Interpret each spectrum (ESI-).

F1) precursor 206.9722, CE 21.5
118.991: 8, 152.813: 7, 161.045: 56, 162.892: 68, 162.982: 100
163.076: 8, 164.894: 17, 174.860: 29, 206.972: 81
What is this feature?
Likely inorganic or metal-containing ion. Confidence 0.80. The spectrum may be mixed. Observed at 2341 s.

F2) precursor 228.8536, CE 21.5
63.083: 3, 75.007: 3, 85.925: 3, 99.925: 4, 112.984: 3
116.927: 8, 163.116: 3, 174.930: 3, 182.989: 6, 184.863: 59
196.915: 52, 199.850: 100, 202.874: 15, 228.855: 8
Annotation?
Likely inorganic or metal-containing ion. Confidence 0.80. Observed at 2338 s.

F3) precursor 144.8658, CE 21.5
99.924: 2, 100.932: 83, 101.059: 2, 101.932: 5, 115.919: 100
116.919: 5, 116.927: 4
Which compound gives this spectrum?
Likely inorganic or metal-containing ion. Confidence 0.80. The spectrum may be mixed. Observed at 2337 s.

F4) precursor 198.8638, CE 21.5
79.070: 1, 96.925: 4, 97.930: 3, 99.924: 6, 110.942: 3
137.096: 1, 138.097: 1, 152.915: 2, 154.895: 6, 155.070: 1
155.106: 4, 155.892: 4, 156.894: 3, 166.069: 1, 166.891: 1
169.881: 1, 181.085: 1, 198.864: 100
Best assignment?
Likely inorganic or metal-containing ion. Confidence 0.80. Observed at 2337 s.

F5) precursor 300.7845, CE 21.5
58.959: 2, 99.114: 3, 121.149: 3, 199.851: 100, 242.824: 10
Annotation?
Likely inorganic or metal-containing ion. This scan alone may not settle the call. Confidence 0.78. Observed at 2337 s.

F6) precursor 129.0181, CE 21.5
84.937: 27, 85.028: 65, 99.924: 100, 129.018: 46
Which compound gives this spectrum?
Likely inorganic or metal-containing ion. This scan alone may not settle the call. Confidence 0.78. The spectrum may be mixed. Observed at 2337 s.

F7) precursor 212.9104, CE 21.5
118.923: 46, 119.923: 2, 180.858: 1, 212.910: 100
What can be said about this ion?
Likely inorganic or metal-containing ion. Confidence 0.80. Observed at 2339 s.

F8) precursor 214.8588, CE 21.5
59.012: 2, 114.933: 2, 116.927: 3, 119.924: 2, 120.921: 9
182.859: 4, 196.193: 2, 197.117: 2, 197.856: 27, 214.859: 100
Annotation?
Likely inorganic or metal-containing ion. Confidence 0.80. Observed at 2340 s.

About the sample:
Source: Solanum lycopersicum
MS platform: Thermo Q Exactive Plus Orbitrap
Study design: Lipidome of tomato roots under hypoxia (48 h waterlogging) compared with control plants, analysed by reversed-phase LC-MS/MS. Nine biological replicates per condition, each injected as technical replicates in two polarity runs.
Treatment: hypoxia (48 h waterlogging)
Strain: Moneymaker
Method: C30 reversed phase, negative mode
Extract: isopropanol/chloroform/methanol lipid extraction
Material: roots
Study: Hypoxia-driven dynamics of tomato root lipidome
